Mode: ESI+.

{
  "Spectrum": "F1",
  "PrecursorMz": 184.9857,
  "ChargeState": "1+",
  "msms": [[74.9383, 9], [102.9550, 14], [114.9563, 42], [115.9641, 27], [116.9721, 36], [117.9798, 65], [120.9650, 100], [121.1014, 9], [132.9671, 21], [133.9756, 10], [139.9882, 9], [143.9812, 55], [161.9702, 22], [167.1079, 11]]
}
Likely inorganic or metal-containing ion. Observed at 9.8 min.

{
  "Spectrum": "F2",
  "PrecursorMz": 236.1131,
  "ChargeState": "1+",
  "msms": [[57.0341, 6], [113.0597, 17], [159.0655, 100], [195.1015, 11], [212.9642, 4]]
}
[M+NH4]+ of C9H14O6; best candidate, uncertain: triacetin, CC(=O)OCC(COC(C)=O)OC(C)=O. Likely class: Carboxylic acids and derivatives. Observed at 4.4 min.
Chance of each structure for C9H14O6 [M+NH4]+: triacetin, CC(=O)OCC(COC(C)=O)OC(C)=O: 62%; 1,1-diacetyloxypropan-2-yl acetate, CC(=O)OC(C)C(OC(C)=O)OC(C)=O: 10%; 3,3-diacetyloxypropyl acetate, CC(=O)OCCC(OC(C)=O)OC(C)=O: 3%; something else: 25%
Peak formulas, by exact mass: 57.0341 = C3H5O+; 113.0597 = C6H9O2+; 159.0655 = C7H11O4+ (C2H7NO2 lost)

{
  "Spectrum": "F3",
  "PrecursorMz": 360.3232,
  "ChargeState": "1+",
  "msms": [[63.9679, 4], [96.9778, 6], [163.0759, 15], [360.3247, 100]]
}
The ion is C22H43NNaO+. This ion alone may not settle the call. Observed at 10.7 min.

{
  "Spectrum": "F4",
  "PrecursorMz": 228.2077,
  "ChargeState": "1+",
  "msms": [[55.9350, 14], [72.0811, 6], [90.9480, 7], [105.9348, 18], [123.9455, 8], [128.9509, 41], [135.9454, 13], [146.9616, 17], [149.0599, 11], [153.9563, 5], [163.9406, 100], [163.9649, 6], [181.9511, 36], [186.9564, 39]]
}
Best ion formula, uncertain: C12H26N3O+. This spectrum alone may not be enough to confirm it. Much of the strong signal is not assigned to this ion. Observed at 4.6 min.

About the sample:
Organism or sample type: Mus musculus
Mass spectrometer: Q Exactive
Study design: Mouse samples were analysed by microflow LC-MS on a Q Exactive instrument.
Preparation in this study: Microflow LC on a Q Exactive.
Sample metadata: method: microflow LC, Q Exactive
Title: 07192021 samples QE data
